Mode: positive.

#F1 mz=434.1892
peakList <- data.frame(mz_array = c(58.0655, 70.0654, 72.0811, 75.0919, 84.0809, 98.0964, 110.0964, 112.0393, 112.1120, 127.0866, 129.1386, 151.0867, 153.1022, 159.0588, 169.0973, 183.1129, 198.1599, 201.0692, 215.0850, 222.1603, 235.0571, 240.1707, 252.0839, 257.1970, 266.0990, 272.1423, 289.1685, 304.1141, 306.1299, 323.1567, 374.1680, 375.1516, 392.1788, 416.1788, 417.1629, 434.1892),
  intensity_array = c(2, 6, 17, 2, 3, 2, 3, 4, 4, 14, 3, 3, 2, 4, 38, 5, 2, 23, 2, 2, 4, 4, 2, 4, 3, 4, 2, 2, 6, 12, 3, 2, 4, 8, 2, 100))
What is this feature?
C17H32N5O4S2+; most likely C17H31N5O4S2 as [M+H]+. No structure assigned. Likely class: Carboxylic acids and derivatives. Confidence 0.87. Eluted at 0.4 min.
Peak assignments: 434.1892: precursor | 417.1629: C17H29N4O4S2+ loss of NH3 | 416.1788: C17H30N5O3S2+ loss of H2O | 392.1788: C15H30N5O3S2+ loss of C2H2O | 375.1516: C15H27N4O3S2+ loss of C2H5NO | 374.1680: C15H28N5O2S2+ loss of C2H4O2 | 323.1567: C12H27N4O2S2+ | 306.1299: C12H24N3O2S2+ | 304.1141: C12H22N3O2S2+ | 289.1685: C12H25N4O2S+ | 272.1423: C12H22N3O2S+ | 266.0990: C9H20N3O2S2+ | 257.1970: C12H25N4O2+ | 240.1707: C12H22N3O2+ | 222.1603: C12H20N3O+ | 198.1599: C10H20N3O+ | 183.1129: C9H15N2O2+ | 169.0973: C8H13N2O2+ | 159.0588: C6H11N2OS+ | 153.1022: C8H13N2O+ | 151.0867: C8H11N2O+ | 129.1386: C7H17N2+ | 127.0866: C6H11N2O+ | 112.1120: C7H14N+ | 112.0393: C5H6NO2+ | 110.0964: C7H12N+ | 98.0964: C6H12N+ | 84.0809: C5H10N+ | 75.0919: C3H11N2+ | 72.0811: C4H10N+ | 70.0654: C4H8N+ | 58.0655: C3H8N+

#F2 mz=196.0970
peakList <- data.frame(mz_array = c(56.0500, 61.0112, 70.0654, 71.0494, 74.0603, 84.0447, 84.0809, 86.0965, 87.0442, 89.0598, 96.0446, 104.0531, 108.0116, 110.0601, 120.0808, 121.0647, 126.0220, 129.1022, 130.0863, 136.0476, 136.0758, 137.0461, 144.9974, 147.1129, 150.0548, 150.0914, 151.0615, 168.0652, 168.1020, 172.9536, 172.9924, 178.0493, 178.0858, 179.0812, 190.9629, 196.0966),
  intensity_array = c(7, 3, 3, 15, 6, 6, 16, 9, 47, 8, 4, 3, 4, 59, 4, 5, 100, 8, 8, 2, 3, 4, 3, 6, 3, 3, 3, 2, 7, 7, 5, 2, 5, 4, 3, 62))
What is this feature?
C10H14NO3+; most likely C10H13NO3 as [M+H]+. No structure assigned. Confidence 0.85. Eluted at 0.4 min.
Peak assignments: 196.0966: precursor | 178.0858: C10H12NO2+ loss of H2O | 168.1020: C9H14NO2+ loss of CO | 130.0863: C6H12NO2+ loss of C4H2O | 121.0647: C8H9O+ loss of C2H5NO2 | 120.0808: C8H10N+ loss of C2H4O3 | 110.0601: C6H8NO+ loss of C4H6O2 | 89.0598: C4H9O2+ | 87.0442: C4H7O2+ | 84.0809: C5H10N+ | 84.0447: C4H6NO+ | 74.0603: C3H8NO+ | 71.0494: C4H7O+ | 56.0500: C3H6N+

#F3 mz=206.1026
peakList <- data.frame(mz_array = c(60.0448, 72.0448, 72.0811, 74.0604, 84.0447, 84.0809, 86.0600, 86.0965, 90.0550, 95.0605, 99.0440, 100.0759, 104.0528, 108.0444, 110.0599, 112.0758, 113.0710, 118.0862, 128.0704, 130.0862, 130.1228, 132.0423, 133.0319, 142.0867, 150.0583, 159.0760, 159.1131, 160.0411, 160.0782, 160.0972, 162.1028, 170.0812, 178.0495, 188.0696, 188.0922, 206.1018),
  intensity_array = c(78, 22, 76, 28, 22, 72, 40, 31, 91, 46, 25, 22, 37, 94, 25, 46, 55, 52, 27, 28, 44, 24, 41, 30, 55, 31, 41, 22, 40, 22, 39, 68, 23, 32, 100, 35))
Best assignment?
Ion formula probably C8H16NO5+. Confidence 0.88. Eluted at 0.4 min.
Structure candidates for C8H15NO5 [M+H]+, most likely first: 2-(Acetylamino)-2,6-Dideoxy-Alpha-Galactopyranose, CC(=O)NC1C(O)OC(C)C(O)C1O 25% | other 75%
Peak assignments: 206.1018: precursor | 188.0922: C8H14NO4+ loss of H2O | 170.0812: C8H12NO3+ loss of 2 H2O | 160.0972: C7H14NO3+ loss of CH2O2 | 142.0867: C7H12NO2+ loss of CH2O2 + H2O | 130.0862: C6H12NO2+ loss of C2H4O3 | 128.0704: C6H10NO2+ loss of C2H6O3 | 118.0862: C5H12NO2+ loss of C3H4O3 | 112.0758: C6H10NO+ loss of C2H6O4 | 110.0599: C6H8NO+ loss of C2H8O4 | 108.0444: C6H6NO+ loss of C2H10O4 | 100.0759: C5H10NO+ | 99.0440: C5H7O2+ | 90.0550: C3H8NO2+ | 86.0965: C5H12N+ | 86.0600: C4H8NO+ | 84.0809: C5H10N+ | 84.0447: C4H6NO+ | 74.0604: C3H8NO+ | 72.0811: C4H10N+ | 72.0448: C3H6NO+ | 60.0448: C2H6NO+

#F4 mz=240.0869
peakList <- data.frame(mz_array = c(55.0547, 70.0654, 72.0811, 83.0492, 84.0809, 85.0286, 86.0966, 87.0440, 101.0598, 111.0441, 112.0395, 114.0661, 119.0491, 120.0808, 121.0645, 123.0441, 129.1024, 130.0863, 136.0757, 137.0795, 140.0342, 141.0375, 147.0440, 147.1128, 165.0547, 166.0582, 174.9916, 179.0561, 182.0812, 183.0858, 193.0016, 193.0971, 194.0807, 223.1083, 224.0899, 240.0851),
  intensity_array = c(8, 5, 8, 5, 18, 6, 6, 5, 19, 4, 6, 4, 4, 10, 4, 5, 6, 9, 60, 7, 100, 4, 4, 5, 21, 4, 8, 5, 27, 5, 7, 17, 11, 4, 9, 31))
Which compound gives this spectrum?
C11H14NO5+; most likely C11H13NO5 as [M+H]+. No structure assigned. A better scan would help confirm this. Confidence 0.90. Eluted at 0.4 min.
Peak assignments: 240.0851: precursor | 194.0807: C10H12NO3+ loss of CH2O2 | 182.0812: C9H12NO3+ loss of C2H2O2 | 165.0547: C9H9O3+ loss of C2H5NO2 | 140.0342: C6H6NO3+ | 136.0757: C8H10NO+ | 123.0441: C7H7O2+ | 120.0808: C8H10N+ | 112.0395: C5H6NO2+ | 111.0441: C6H7O2+ | 101.0598: C5H9O2+ | 87.0440: C4H7O2+ | 85.0286: C4H5O2+ | 84.0809: C5H10N+ | 83.0492: C5H7O+ | 72.0811: C4H10N+ | 70.0654: C4H8N+ | 55.0547: C4H7+

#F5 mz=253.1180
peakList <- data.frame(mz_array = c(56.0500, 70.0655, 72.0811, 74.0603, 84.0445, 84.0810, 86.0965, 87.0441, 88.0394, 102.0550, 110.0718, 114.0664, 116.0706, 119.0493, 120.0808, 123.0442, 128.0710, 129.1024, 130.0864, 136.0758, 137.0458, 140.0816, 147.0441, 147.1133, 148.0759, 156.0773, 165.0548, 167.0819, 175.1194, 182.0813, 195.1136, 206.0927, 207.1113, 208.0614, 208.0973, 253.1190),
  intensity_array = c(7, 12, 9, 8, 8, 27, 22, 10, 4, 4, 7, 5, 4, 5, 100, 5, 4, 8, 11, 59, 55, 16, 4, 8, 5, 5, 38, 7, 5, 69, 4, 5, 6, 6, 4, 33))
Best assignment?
Tentatively H-Phe-Ser-OH, NC(Cc1ccccc1)C(=O)NC(CO)C(=O)O or a related isomer (C12H16N2O4, [M+H]+). Likely class: Carboxylic acids and derivatives. Confidence 0.52. Eluted at 0.4 min.
Structure candidates for C12H16N2O4 [M+H]+, most likely first: H-Phe-Ser-OH, NC(Cc1ccccc1)C(=O)NC(CO)C(=O)O 40% | CC(N)C(=O)NC(Cc1ccc(O)cc1)C(=O)O 7% | other 53%
Peak assignments: 253.1190: precursor | 208.0973: C11H14NO3+ loss of CH3NO | 208.0614: C10H10NO4+ loss of C2H7N | 195.1136: C10H15N2O2+ loss of C2H2O2 | 182.0813: C9H12NO3+ loss of C3H5NO | 167.0819: C8H11N2O2+ loss of C4H6O2 | 165.0548: C9H9O3+ loss of C3H8N2O | 148.0759: C9H10NO+ | 147.0441: C9H7O2+ | 136.0758: C8H10NO+ | 130.0864: C6H12NO2+ | 129.1024: C6H13N2O+ | 128.0710: C6H10NO2+ | 123.0442: C7H7O2+ | 120.0808: C8H10N+ | 119.0493: C8H7O+ | 102.0550: C4H8NO2+ | 87.0441: C4H7O2+ | 86.0965: C5H12N+ | 84.0810: C5H10N+ | 84.0445: C4H6NO+ | 74.0603: C3H8NO+ | 72.0811: C4H10N+ | 70.0655: C4H8N+ | 56.0500: C3H6N+

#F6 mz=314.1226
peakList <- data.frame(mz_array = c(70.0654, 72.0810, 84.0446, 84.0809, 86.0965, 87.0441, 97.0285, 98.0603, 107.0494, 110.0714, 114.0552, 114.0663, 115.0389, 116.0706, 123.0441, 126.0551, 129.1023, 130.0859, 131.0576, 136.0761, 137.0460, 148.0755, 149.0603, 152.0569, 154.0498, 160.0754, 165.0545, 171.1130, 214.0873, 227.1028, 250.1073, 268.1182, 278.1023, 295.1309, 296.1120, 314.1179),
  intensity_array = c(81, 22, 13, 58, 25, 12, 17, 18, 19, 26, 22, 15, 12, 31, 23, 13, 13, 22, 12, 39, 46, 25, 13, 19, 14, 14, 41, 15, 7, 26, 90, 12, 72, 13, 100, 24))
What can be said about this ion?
Ion formula probably C12H21NNaO7+. Another ion of the same compound would help confirm this. Confidence 0.79. Eluted at 0.4 min.
Peak assignments: 314.1179: precursor | 296.1120: C12H19NNaO6+ loss of H2O | 165.0545: C9H9O3+ | 160.0754: C10H10NO+ | 154.0498: C7H8NO3+ | 149.0603: C9H9O2+ | 148.0755: C9H10NO+ | 136.0761: C8H10NO+ | 130.0859: C6H12NO2+ | 126.0551: C6H8NO2+ | 123.0441: C7H7O2+ | 116.0706: C5H10NO2+ | 115.0389: C5H7O3+ | 114.0552: C5H8NO2+ | 107.0494: C7H7O+ | 98.0603: C5H8NO+ | 97.0285: C5H5O2+ | 87.0441: C4H7O2+ | 86.0965: C5H12N+ | 84.0809: C5H10N+ | 84.0446: C4H6NO+ | 72.0810: C4H10N+ | 70.0654: C4H8N+

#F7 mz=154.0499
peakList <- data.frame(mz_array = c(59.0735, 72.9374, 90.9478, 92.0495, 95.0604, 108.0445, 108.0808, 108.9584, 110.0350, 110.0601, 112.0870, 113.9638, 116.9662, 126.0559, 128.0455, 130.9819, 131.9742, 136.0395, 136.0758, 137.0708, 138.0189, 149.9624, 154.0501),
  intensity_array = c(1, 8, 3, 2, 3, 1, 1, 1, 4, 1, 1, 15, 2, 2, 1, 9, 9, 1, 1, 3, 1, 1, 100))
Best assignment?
Likely inorganic or metal-containing ion. Confidence 0.80. Eluted at 0.4 min.

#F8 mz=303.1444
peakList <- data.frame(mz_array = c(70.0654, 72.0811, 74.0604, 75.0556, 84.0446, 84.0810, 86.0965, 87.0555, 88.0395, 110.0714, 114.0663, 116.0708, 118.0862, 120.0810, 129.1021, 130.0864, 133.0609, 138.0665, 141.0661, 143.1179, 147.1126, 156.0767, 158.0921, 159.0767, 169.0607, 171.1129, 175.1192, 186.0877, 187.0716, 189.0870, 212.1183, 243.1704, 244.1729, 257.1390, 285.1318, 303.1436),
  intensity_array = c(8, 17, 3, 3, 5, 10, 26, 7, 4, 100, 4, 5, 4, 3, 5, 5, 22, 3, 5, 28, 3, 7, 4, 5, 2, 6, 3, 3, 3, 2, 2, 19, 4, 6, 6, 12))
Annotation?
Tentatively Histidinyl-Phenylalanine, NC(Cc1cnc[nH]1)C(=O)NC(Cc1ccccc1)C(=O)O or a related isomer (C15H18N4O3, [M+H]+). Likely class: Carboxylic acids and derivatives. Confidence 0.51. Eluted at 0.4 min.
Structure candidates for C15H18N4O3 [M+H]+, most likely first: Histidinyl-Phenylalanine, NC(Cc1cnc[nH]1)C(=O)NC(Cc1ccccc1)C(=O)O 14% | Phe-his, NC(Cc1ccccc1)C(=O)NC(Cc1cnc[nH]1)C(=O)O 6% | other 80%
Peak assignments: 303.1436: precursor | 257.1390: C14H17N4O+ loss of CH2O2 | 171.1129: C8H15N2O2+ | 159.0767: C6H11N2O3+ | 158.0921: C6H12N3O2+ | 156.0767: C6H10N3O2+ | 143.1179: C7H15N2O+ | 141.0661: C6H9N2O2+ | 133.0609: C4H9N2O3+ | 130.0864: C6H12NO2+ | 129.1021: C6H13N2O+ | 116.0708: C5H10NO2+ | 114.0663: C4H8N3O+ | 110.0714: C5H8N3+ | 87.0555: C3H7N2O+ | 86.0965: C5H12N+ | 84.0810: C5H10N+ | 84.0446: C4H6NO+ | 72.0811: C4H10N+ | 70.0654: C4H8N+

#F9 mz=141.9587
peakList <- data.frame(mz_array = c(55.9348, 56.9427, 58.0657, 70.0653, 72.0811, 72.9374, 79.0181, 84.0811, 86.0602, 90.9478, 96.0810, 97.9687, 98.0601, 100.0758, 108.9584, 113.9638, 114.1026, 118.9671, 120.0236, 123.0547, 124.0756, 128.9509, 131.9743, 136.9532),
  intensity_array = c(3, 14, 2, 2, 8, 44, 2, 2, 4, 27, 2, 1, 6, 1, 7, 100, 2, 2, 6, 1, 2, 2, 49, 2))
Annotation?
Likely inorganic or metal-containing ion. Confidence 0.80. Eluted at 0.4 min.

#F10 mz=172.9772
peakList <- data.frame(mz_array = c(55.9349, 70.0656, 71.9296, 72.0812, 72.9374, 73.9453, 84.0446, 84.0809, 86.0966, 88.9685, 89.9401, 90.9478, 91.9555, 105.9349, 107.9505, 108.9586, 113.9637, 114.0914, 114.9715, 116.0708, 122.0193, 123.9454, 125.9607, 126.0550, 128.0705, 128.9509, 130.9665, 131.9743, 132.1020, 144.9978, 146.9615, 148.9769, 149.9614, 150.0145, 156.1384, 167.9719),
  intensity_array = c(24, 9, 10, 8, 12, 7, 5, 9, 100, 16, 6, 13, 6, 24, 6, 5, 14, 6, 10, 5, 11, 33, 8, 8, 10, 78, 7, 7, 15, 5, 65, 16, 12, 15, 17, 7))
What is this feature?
Likely inorganic or metal-containing ion. Confidence 0.80. Eluted at 0.4 min.

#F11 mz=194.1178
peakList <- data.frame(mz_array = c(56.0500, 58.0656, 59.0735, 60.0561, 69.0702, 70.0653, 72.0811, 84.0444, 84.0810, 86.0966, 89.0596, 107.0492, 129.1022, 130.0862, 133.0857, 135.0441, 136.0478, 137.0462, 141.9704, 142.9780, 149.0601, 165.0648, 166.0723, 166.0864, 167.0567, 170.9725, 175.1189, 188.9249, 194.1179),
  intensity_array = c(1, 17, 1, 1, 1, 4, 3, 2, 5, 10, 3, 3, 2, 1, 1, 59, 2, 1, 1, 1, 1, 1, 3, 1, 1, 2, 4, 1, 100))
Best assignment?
Tentatively (4-carboxyphenyl)methyl-trimethylazanium, C[N+](C)(C)Cc1ccc(C(=O)O)cc1 (C11H16NO2, [M]+). Confidence 0.54. Eluted at 0.4 min.
Structure candidates for C11H16NO2 [M]+, most likely first: (4-carboxyphenyl)methyl-trimethylazanium, C[N+](C)(C)Cc1ccc(C(=O)O)cc1 54% | (3-carboxyphenyl)methyl-trimethylazanium, C[N+](C)(C)Cc1cccc(C(=O)O)c1 6% | other 40%
Peak assignments: 194.1179: precursor | 135.0441: C8H7O2+ loss of C3H9N | 107.0492: C7H7O+ loss of C4H9NO | 86.0966: C5H12N+ | 84.0810: C5H10N+ | 72.0811: C4H10N+ | 70.0653: C4H8N+ | 58.0656: C3H8N+

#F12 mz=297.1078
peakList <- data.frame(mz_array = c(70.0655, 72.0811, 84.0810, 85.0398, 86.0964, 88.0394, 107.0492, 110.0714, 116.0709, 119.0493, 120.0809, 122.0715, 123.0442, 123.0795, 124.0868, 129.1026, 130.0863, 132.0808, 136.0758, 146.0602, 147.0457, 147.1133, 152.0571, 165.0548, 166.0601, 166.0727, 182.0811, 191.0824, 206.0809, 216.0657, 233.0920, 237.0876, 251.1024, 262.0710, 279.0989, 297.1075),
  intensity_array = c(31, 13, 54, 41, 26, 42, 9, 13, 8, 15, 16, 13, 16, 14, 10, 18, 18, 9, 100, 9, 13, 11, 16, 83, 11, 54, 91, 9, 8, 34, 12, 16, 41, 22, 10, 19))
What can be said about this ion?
[M+H]+ of C13H16N2O6; probably Aspartyltyrosine, NC(CC(=O)O)C(=O)NC(Cc1ccc(O)cc1)C(=O)O or a near isomer. Likely class: Carboxylic acids and derivatives. Confidence 0.76. Eluted at 0.4 min.
Structure candidates for C13H16N2O6 [M+H]+, most likely first: Aspartyltyrosine, NC(CC(=O)O)C(=O)NC(Cc1ccc(O)cc1)C(=O)O 76% | NC(CC(=O)NC(Cc1ccc(O)cc1)C(=O)O)C(=O)O 3% | other 21%
Peak assignments: 297.1075: precursor | 279.0989: C13H15N2O5+ loss of H2O | 262.0710: C13H12NO5+ loss of H2O + NH3 | 251.1024: C12H15N2O4+ loss of CH2O2 | 237.0876: C11H13N2O4+ loss of C2H4O2 | 233.0920: C12H13N2O3+ loss of CH2O2 + H2O | 216.0657: C12H10NO3+ loss of CH7NO3 | 206.0809: C11H12NO3+ loss of C2H5NO3 | 191.0824: C10H11N2O2+ | 182.0811: C9H12NO3+ | 165.0548: C9H9O3+ | 146.0602: C9H8NO+ | 136.0758: C8H10NO+ | 132.0808: C9H10N+ | 130.0863: C6H12NO2+ | 129.1026: C6H13N2O+ | 123.0442: C7H7O2+ | 120.0809: C8H10N+ | 119.0493: C8H7O+ | 116.0709: C5H10NO2+ | 107.0492: C7H7O+ | 88.0394: C3H6NO2+ | 86.0964: C5H12N+ | 85.0398: C3H5N2O+ | 84.0810: C5H10N+ | 72.0811: C4H10N+ | 70.0655: C4H8N+

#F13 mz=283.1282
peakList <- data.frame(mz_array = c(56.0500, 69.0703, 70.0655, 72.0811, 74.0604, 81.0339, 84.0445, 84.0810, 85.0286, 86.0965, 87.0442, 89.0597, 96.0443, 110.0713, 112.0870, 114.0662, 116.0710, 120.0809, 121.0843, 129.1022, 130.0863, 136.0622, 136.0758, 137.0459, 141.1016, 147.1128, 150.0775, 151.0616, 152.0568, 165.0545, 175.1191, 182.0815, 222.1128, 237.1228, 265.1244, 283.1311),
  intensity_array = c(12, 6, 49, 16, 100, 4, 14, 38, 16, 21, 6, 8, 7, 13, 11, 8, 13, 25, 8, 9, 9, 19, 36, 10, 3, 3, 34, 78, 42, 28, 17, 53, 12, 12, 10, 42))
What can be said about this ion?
Tentatively Thr-Tyr, CC(O)C(N)C(=O)NC(Cc1ccc(O)cc1)C(=O)O or a related isomer (C13H18N2O5, [M+H]+). Likely class: Carboxylic acids and derivatives. A better scan would help confirm this. Confidence 0.52. Eluted at 0.4 min.
Structure candidates for C13H18N2O5 [M+H]+, most likely first: Thr-Tyr, CC(O)C(N)C(=O)NC(Cc1ccc(O)cc1)C(=O)O 52% | other 48%
Peak assignments: 283.1311: precursor | 237.1228: C12H17N2O3+ loss of CH2O2 | 222.1128: C12H16NO3+ loss of CH3NO2 | 182.0815: C9H12NO3+ | 165.0545: C9H9O3+ | 136.0758: C8H10NO+ | 130.0863: C6H12NO2+ | 129.1022: C6H13N2O+ | 120.0809: C8H10N+ | 116.0710: C5H10NO2+ | 96.0443: C5H6NO+ | 89.0597: C4H9O2+ | 87.0442: C4H7O2+ | 86.0965: C5H12N+ | 85.0286: C4H5O2+ | 84.0810: C5H10N+ | 84.0445: C4H6NO+ | 74.0604: C3H8NO+ | 72.0811: C4H10N+ | 70.0655: C4H8N+ | 69.0703: C5H9+ | 56.0500: C3H6N+

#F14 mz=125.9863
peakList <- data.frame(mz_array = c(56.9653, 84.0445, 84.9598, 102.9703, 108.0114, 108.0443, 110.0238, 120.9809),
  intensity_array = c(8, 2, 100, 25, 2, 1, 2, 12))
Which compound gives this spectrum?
Probably not a sample metabolite as such: calcium adduct ion, CaC3H4NO2+. Confidence 0.65. Eluted at 0.5 min.

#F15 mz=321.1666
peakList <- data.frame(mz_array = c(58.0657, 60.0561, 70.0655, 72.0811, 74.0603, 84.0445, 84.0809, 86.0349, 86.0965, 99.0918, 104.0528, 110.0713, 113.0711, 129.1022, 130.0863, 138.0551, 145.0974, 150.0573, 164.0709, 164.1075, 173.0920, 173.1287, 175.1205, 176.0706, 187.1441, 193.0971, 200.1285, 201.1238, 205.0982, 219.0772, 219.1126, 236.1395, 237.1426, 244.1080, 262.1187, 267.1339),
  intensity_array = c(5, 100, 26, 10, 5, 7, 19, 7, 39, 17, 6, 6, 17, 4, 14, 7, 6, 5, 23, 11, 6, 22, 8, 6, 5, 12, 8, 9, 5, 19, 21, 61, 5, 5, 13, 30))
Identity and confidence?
Fragments with one fitting formula: 173.1287 C8H17N2O2+, 173.0920 C7H13N2O3+, 145.0974 C6H13N2O2+, 130.0863 C6H12NO2+, 113.0711 C5H9N2O+, 110.0713 C5H8N3+, 99.0918 C5H11N2+, 86.0965 C5H12N+, 84.0809 C5H10N+, 84.0445 C4H6NO+, 74.0603 C3H8NO+, 72.0811 C4H10N+, 70.0655 C4H8N+. Commonly read as 86.0965 (leucine or isoleucine immonium), 84.0809 (lysine or pipecolate immonium), 70.0655 (proline immonium), though other structures fit. Candidate ion formulas, none certain: C14H21N6O3+ (100% of fragment height). Eluted at 0.5 min.
